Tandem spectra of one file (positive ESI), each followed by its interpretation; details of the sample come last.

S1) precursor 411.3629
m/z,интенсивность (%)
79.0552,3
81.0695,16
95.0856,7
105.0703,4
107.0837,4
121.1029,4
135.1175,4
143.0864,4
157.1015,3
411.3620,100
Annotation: Likely formula C29H46O ([M+H]+, ion C29H47O+). Class: Steroids and steroid derivatives. Retention time: 15.6 min.
Peak assignments: 411.3620 C29H47O+ (precursor); 157.1015 C12H13+; 143.0864 C11H11+; 135.1175 C10H15+; 105.0703 C8H9+; 95.0856 C7H11+; 81.0695 C6H9+; 79.0552 C6H7+
Possible structures for C29H46O [M+H]+ (probability): 46% Stigmasta-3,5-dien-7-one, CCC(CCC(C)C1CCC2C3C(=O)C=C4C=CCCC4(C)C3CCC12C)C(C)C; 14% Stigmasta-4,6-dien-3-one, CCC(CCC(C)C1CCC2C3C=CC4=CC(=O)CCC4(C)C3CCC12C)C(C)C; 4% CCC(CCC(C)C1CCC2C3CC(=O)C4=CC=CCC4(C)C3CCC12C)C(C)C; 36% other

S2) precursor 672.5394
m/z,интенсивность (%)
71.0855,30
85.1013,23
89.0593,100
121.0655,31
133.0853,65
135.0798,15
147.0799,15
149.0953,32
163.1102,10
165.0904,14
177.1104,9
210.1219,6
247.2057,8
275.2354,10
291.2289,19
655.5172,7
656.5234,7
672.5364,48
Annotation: [M+NH4]+ of C38H70O8; a weak lead is CCCCCCCCCCCCCCCCCCc1ccc(OCCOCCOCCOCCOCCOCCOCCO)cc1 or something close to it. Retention time: 13.0 min.
Peak assignments: 672.5364 C38H74NO8+ (precursor); 247.2057 C17H27O+; 165.0904 C10H13O2+; 149.0953 C10H13O+; 147.0799 C10H11O+; 135.0798 C9H11O+; 121.0655 C8H9O+; 85.1013 C6H13+; 71.0855 C5H11+
Possible structures for C38H70O8 [M+NH4]+ (probability): 8% CCCCCCCCCCCCCCCCCCc1ccc(OCCOCCOCCOCCOCCOCCOCCO)cc1; 3% CCCCCCCCCOCCOCCOCCOCCOCCOCCOCCOc1ccc(CCCCCCCCC)cc1 (in silico); 89% other

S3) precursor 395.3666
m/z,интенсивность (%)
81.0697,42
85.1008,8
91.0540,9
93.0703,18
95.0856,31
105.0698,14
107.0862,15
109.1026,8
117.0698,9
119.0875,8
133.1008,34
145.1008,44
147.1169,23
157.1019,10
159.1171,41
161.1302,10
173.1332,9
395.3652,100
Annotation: Likely formula C29H50O2 ([M+H-2H2O]+, ion C29H47+). Class: Steroids and steroid derivatives. Retention time: 12.9 min.
Peak assignments: 395.3652 C29H47+ (precursor); 173.1332 C13H17+; 159.1171 C12H15+; 157.1019 C12H13+; 147.1169 C11H15+; 145.1008 C11H13+; 133.1008 C10H13+; 117.0698 C9H9+; 107.0862 C8H11+; 105.0698 C8H9+; 95.0856 C7H11+; 93.0703 C7H9+; 91.0540 C7H7+; 85.1008 C6H13+; 81.0697 C6H9+

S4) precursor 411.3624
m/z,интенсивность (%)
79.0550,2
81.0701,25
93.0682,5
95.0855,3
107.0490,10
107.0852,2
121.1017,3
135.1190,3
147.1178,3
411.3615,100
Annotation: Likely formula C29H46O ([M+H]+, ion C29H47O+). Class: Steroids and steroid derivatives. Retention time: 15.7 min.
Peak assignments: 411.3615 C29H47O+ (precursor); 147.1178 C11H15+; 121.1017 C9H13+; 107.0852 C8H11+; 107.0490 C7H7O+; 95.0855 C7H11+; 81.0701 C6H9+; 79.0550 C6H7+
Possible structures for C29H46O [M+H]+ (probability): 46% Stigmasta-3,5-dien-7-one, CCC(CCC(C)C1CCC2C3C(=O)C=C4C=CCCC4(C)C3CCC12C)C(C)C; 14% Stigmasta-4,6-dien-3-one, CCC(CCC(C)C1CCC2C3C=CC4=CC(=O)CCC4(C)C3CCC12C)C(C)C; 4% CCC(CCC(C)C1CCC2C3CC(=O)C4=CC=CCC4(C)C3CCC12C)C(C)C; 36% other

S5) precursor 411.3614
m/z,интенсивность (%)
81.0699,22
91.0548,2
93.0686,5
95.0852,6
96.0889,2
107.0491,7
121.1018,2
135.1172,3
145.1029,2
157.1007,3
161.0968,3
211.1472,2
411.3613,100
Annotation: Likely formula C29H46O ([M+H]+, ion C29H47O+). Class: Steroids and steroid derivatives. Retention time: 15.7 min.
Peak assignments: 411.3613 C29H47O+ (precursor); 211.1472 C16H19+; 161.0968 C11H13O+; 157.1007 C12H13+; 135.1172 C10H15+; 121.1018 C9H13+; 107.0491 C7H7O+; 95.0852 C7H11+; 91.0548 C7H7+; 81.0699 C6H9+
Possible structures for C29H46O [M+H]+ (probability): 46% Stigmasta-3,5-dien-7-one, CCC(CCC(C)C1CCC2C3C(=O)C=C4C=CCCC4(C)C3CCC12C)C(C)C; 14% Stigmasta-4,6-dien-3-one, CCC(CCC(C)C1CCC2C3C=CC4=CC(=O)CCC4(C)C3CCC12C)C(C)C; 4% CCC(CCC(C)C1CCC2C3CC(=O)C4=CC=CCC4(C)C3CCC12C)C(C)C; 36% other

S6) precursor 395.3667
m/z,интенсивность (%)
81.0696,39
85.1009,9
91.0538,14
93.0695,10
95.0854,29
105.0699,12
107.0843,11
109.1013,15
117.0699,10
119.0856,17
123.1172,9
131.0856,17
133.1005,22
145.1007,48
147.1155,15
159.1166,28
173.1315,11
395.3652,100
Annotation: Likely formula C29H50O2 ([M+H-2H2O]+, ion C29H47+). Class: Steroids and steroid derivatives. Retention time: 12.9 min.
Peak assignments: 395.3652 C29H47+ (precursor); 159.1166 C12H15+; 145.1007 C11H13+; 133.1005 C10H13+; 131.0856 C10H11+; 123.1172 C9H15+; 119.0856 C9H11+; 117.0699 C9H9+; 109.1013 C8H13+; 105.0699 C8H9+; 95.0854 C7H11+; 93.0695 C7H9+; 91.0538 C7H7+; 85.1009 C6H13+; 81.0696 C6H9+

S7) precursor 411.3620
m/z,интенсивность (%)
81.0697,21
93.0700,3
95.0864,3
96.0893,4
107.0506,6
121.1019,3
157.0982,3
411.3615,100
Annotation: Likely formula C29H46O ([M+H]+, ion C29H47O+). Class: Steroids and steroid derivatives. Retention time: 15.6 min.
Peak assignments: 411.3615 C29H47O+ (precursor); 121.1019 C9H13+; 95.0864 C7H11+; 93.0700 C7H9+; 81.0697 C6H9+
Possible structures for C29H46O [M+H]+ (probability): 46% Stigmasta-3,5-dien-7-one, CCC(CCC(C)C1CCC2C3C(=O)C=C4C=CCCC4(C)C3CCC12C)C(C)C; 14% Stigmasta-4,6-dien-3-one, CCC(CCC(C)C1CCC2C3C=CC4=CC(=O)CCC4(C)C3CCC12C)C(C)C; 4% CCC(CCC(C)C1CCC2C3CC(=O)C4=CC=CCC4(C)C3CCC12C)C(C)C; 36% other

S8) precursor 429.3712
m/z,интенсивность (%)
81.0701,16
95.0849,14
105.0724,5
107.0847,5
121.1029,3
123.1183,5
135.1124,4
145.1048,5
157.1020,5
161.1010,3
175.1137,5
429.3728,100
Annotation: Best ion formula, uncertain: C29H49O2+. Retention time: 13.1 min.
Peak assignments: 429.3728 C29H49O2+ (precursor); 157.1020 C12H13+; 107.0847 C8H11+; 95.0849 C7H11+; 81.0701 C6H9+

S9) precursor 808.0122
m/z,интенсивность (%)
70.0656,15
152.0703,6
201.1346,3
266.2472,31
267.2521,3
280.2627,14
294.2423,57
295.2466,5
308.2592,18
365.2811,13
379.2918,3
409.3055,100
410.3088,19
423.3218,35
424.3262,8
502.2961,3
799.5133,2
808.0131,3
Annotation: Low-mass fragments fit 152.0703 C8H10NO2+, 70.0656 C4H8N+. No confident formula. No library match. Retention time: 13.5 min.

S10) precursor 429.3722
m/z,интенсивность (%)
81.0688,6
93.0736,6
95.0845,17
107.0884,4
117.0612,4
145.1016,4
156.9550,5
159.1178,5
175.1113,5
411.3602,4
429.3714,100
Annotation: Best ion formula, uncertain: C29H49O2+. Retention time: 13.1 min.

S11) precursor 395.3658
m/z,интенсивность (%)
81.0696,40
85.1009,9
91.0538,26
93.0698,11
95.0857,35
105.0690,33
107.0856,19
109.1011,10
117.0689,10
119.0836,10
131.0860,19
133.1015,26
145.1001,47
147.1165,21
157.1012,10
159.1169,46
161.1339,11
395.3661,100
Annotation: Likely formula C29H50O2 ([M+H-2H2O]+, ion C29H47+). Class: Steroids and steroid derivatives. Retention time: 12.9 min.
Peak assignments: 395.3661 C29H47+ (precursor); 159.1169 C12H15+; 157.1012 C12H13+; 147.1165 C11H15+; 133.1015 C10H13+; 131.0860 C10H11+; 109.1011 C8H13+; 107.0856 C8H11+; 105.0690 C8H9+; 95.0857 C7H11+; 93.0698 C7H9+; 91.0538 C7H7+; 85.1009 C6H13+; 81.0696 C6H9+

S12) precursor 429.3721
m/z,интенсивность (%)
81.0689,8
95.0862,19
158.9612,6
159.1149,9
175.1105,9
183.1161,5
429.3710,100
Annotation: Best ion formula, uncertain: C29H49O2+. Retention time: 13.1 min.
Peak assignments: 429.3710 C29H49O2+ (precursor); 183.1161 C14H15+; 95.0862 C7H11+; 81.0689 C6H9+

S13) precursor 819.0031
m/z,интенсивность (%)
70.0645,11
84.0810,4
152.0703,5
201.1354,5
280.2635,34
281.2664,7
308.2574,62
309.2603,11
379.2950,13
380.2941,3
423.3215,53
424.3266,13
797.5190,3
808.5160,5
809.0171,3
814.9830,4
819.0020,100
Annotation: Low-mass fragments fit 152.0703 C8H10NO2+, 84.0810 C5H10N+. No confident formula. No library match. Retention time: 13.6 min.

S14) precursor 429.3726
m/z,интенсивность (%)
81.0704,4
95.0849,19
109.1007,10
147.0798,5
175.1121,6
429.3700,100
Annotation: Low-mass fragments fit 109.1007 C8H13+, 81.0704 C6H9+. No confident formula. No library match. Retention time: 13.2 min.

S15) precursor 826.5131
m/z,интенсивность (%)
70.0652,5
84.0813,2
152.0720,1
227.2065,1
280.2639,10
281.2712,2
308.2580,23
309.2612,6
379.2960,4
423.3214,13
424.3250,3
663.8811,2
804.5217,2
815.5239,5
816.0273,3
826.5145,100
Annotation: Low-mass fragments fit 84.0813 C5H10N+, 70.0652 C4H8N+. Possible markers: 70.0652 (proline immonium). No confident formula. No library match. Retention time: 13.7 min.

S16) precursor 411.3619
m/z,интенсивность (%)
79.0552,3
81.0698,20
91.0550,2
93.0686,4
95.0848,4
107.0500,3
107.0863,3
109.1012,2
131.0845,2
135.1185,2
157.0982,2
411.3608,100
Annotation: Likely formula C29H46O ([M+H]+, ion C29H47O+). Class: Steroids and steroid derivatives. Retention time: 15.7 min.
Peak assignments: 411.3608 C29H47O+ (precursor); 109.1012 C8H13+; 107.0863 C8H11+; 107.0500 C7H7O+; 95.0848 C7H11+; 91.0550 C7H7+; 81.0698 C6H9+; 79.0552 C6H7+
Possible structures for C29H46O [M+H]+ (probability): 46% Stigmasta-3,5-dien-7-one, CCC(CCC(C)C1CCC2C3C(=O)C=C4C=CCCC4(C)C3CCC12C)C(C)C; 14% Stigmasta-4,6-dien-3-one, CCC(CCC(C)C1CCC2C3C=CC4=CC(=O)CCC4(C)C3CCC12C)C(C)C; 4% CCC(CCC(C)C1CCC2C3CC(=O)C4=CC=CCC4(C)C3CCC12C)C(C)C; 36% other

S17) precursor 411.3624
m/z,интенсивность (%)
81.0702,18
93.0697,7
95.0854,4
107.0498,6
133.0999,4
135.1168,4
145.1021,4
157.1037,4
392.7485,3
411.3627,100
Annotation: Likely formula C29H46O ([M+H]+, ion C29H47O+). Class: Steroids and steroid derivatives. Retention time: 15.6 min.
Peak assignments: 411.3627 C29H47O+ (precursor); 145.1021 C11H13+; 135.1168 C10H15+; 107.0498 C7H7O+; 95.0854 C7H11+; 93.0697 C7H9+; 81.0702 C6H9+
Possible structures for C29H46O [M+H]+ (probability): 46% Stigmasta-3,5-dien-7-one, CCC(CCC(C)C1CCC2C3C(=O)C=C4C=CCCC4(C)C3CCC12C)C(C)C; 14% Stigmasta-4,6-dien-3-one, CCC(CCC(C)C1CCC2C3C=CC4=CC(=O)CCC4(C)C3CCC12C)C(C)C; 4% CCC(CCC(C)C1CCC2C3CC(=O)C4=CC=CCC4(C)C3CCC12C)C(C)C; 36% other

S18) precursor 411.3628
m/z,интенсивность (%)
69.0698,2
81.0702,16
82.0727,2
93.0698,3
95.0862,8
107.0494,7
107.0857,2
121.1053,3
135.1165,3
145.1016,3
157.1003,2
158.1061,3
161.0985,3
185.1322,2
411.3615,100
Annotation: Likely formula C29H46O ([M+H]+, ion C29H47O+). Class: Steroids and steroid derivatives. Retention time: 15.7 min.
Peak assignments: 411.3615 C29H47O+ (precursor); 185.1322 C14H17+; 157.1003 C12H13+; 145.1016 C11H13+; 135.1165 C10H15+; 107.0857 C8H11+; 107.0494 C7H7O+; 95.0862 C7H11+; 93.0698 C7H9+; 81.0702 C6H9+; 69.0698 C5H9+
Possible structures for C29H46O [M+H]+ (probability): 46% Stigmasta-3,5-dien-7-one, CCC(CCC(C)C1CCC2C3C(=O)C=C4C=CCCC4(C)C3CCC12C)C(C)C; 14% Stigmasta-4,6-dien-3-one, CCC(CCC(C)C1CCC2C3C=CC4=CC(=O)CCC4(C)C3CCC12C)C(C)C; 4% CCC(CCC(C)C1CCC2C3CC(=O)C4=CC=CCC4(C)C3CCC12C)C(C)C; 36% other

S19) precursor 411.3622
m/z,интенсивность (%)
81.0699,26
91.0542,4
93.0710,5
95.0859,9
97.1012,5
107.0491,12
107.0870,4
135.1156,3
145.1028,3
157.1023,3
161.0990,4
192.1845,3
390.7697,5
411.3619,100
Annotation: Likely formula C29H46O ([M+H]+, ion C29H47O+). Class: Steroids and steroid derivatives. Retention time: 15.7 min.
Peak assignments: 411.3619 C29H47O+ (precursor); 107.0491 C7H7O+; 97.1012 C7H13+; 95.0859 C7H11+; 91.0542 C7H7+; 81.0699 C6H9+
Possible structures for C29H46O [M+H]+ (probability): 46% Stigmasta-3,5-dien-7-one, CCC(CCC(C)C1CCC2C3C(=O)C=C4C=CCCC4(C)C3CCC12C)C(C)C; 14% Stigmasta-4,6-dien-3-one, CCC(CCC(C)C1CCC2C3C=CC4=CC(=O)CCC4(C)C3CCC12C)C(C)C; 4% CCC(CCC(C)C1CCC2C3CC(=O)C4=CC=CCC4(C)C3CCC12C)C(C)C; 36% other

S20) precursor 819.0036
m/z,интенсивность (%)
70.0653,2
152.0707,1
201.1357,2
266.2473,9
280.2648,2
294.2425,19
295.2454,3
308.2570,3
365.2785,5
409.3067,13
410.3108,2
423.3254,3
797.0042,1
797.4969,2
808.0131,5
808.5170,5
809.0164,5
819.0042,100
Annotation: Low-mass fragments fit 152.0707 C8H10NO2+, 70.0653 C4H8N+. No confident formula. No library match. Retention time: 13.5 min.

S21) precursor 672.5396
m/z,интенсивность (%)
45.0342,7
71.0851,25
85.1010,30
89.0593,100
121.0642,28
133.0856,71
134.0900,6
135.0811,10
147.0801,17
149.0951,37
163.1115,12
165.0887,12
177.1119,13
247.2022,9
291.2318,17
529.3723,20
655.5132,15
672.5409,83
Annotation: [M+NH4]+ of C38H70O8; a weak lead is CCCCCCCCCCCCCCCCCCc1ccc(OCCOCCOCCOCCOCCOCCOCCO)cc1 or something close to it. Retention time: 13.0 min.
Peak assignments: 672.5409 C38H74NO8+ (precursor); 655.5132 C38H71O8+ loss of NH3; 529.3723 C29H53O8+ loss of C9H21N; 291.2318 C19H31O2+; 163.1115 C11H15O+; 147.0801 C10H11O+; 135.0811 C9H11O+; 121.0642 C8H9O+; 85.1010 C6H13+; 71.0851 C5H11+; 45.0342 C2H5O+
Possible structures for C38H70O8 [M+NH4]+ (probability): 8% CCCCCCCCCCCCCCCCCCc1ccc(OCCOCCOCCOCCOCCOCCOCCO)cc1; 3% CCCCCCCCCOCCOCCOCCOCCOCCOCCOCCOc1ccc(CCCCCCCCC)cc1 (in silico); 89% other

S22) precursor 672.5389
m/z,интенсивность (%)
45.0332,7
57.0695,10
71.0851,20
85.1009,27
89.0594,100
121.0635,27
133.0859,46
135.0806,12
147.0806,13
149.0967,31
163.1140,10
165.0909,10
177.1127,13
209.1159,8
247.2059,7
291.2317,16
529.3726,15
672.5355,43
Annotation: [M+NH4]+ of C38H70O8; a weak lead is CCCCCCCCCCCCCCCCCCc1ccc(OCCOCCOCCOCCOCCOCCOCCO)cc1 or something close to it. Retention time: 13.0 min.
Peak assignments: 672.5355 C38H74NO8+ (precursor); 529.3726 C29H53O8+ loss of C9H21N; 291.2317 C19H31O2+; 247.2059 C17H27O+; 165.0909 C10H13O2+; 149.0967 C10H13O+; 147.0806 C10H11O+; 135.0806 C9H11O+; 85.1009 C6H13+; 71.0851 C5H11+; 57.0695 C4H9+; 45.0332 C2H5O+
Possible structures for C38H70O8 [M+NH4]+ (probability): 8% CCCCCCCCCCCCCCCCCCc1ccc(OCCOCCOCCOCCOCCOCCOCCO)cc1; 3% CCCCCCCCCOCCOCCOCCOCCOCCOCCOCCOc1ccc(CCCCCCCCC)cc1 (in silico); 89% other

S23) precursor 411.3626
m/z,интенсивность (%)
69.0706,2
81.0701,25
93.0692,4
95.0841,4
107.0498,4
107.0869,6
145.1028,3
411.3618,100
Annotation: Likely formula C29H46O ([M+H]+, ion C29H47O+). Class: Steroids and steroid derivatives. Retention time: 15.6 min.
Peak assignments: 411.3618 C29H47O+ (precursor); 107.0498 C7H7O+; 93.0692 C7H9+; 81.0701 C6H9+; 69.0706 C5H9+
Possible structures for C29H46O [M+H]+ (probability): 46% Stigmasta-3,5-dien-7-one, CCC(CCC(C)C1CCC2C3C(=O)C=C4C=CCCC4(C)C3CCC12C)C(C)C; 14% Stigmasta-4,6-dien-3-one, CCC(CCC(C)C1CCC2C3C=CC4=CC(=O)CCC4(C)C3CCC12C)C(C)C; 4% CCC(CCC(C)C1CCC2C3CC(=O)C4=CC=CCC4(C)C3CCC12C)C(C)C; 36% other

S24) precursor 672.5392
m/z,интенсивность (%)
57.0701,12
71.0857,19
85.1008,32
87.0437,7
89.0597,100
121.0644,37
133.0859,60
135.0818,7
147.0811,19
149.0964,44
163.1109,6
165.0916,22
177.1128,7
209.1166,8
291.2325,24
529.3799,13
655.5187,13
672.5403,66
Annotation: [M+NH4]+ of C38H70O8; a weak lead is CCCCCCCCCCCCCCCCCCc1ccc(OCCOCCOCCOCCOCCOCCOCCO)cc1 or something close to it. Retention time: 12.9 min.
Peak assignments: 672.5403 C38H74NO8+ (precursor); 291.2325 C19H31O2+; 209.1166 C12H17O3+; 165.0916 C10H13O2+; 163.1109 C11H15O+; 149.0964 C10H13O+; 147.0811 C10H11O+; 121.0644 C8H9O+; 87.0437 C4H7O2+; 85.1008 C6H13+; 71.0857 C5H11+; 57.0701 C4H9+
Possible structures for C38H70O8 [M+NH4]+ (probability): 8% CCCCCCCCCCCCCCCCCCc1ccc(OCCOCCOCCOCCOCCOCCOCCO)cc1; 3% CCCCCCCCCOCCOCCOCCOCCOCCOCCOCCOc1ccc(CCCCCCCCC)cc1 (in silico); 89% other

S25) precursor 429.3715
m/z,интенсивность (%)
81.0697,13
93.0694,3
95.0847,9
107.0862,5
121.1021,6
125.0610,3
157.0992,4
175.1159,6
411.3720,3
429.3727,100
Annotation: Best ion formula, uncertain: C29H49O2+. Retention time: 13.2 min.
Peak assignments: 429.3727 C29H49O2+ (precursor); 121.1021 C9H13+; 107.0862 C8H11+; 95.0847 C7H11+; 93.0694 C7H9+; 81.0697 C6H9+

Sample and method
Species: Streptomyces sp. BRA-346
Instrument: ESI-qQTOF Impact II
Method: positive mode UPLC-MS/MS
Treatment: no elicitor
Extract: ethyl acetate crude extract
Medium: A1 medium
Dataset: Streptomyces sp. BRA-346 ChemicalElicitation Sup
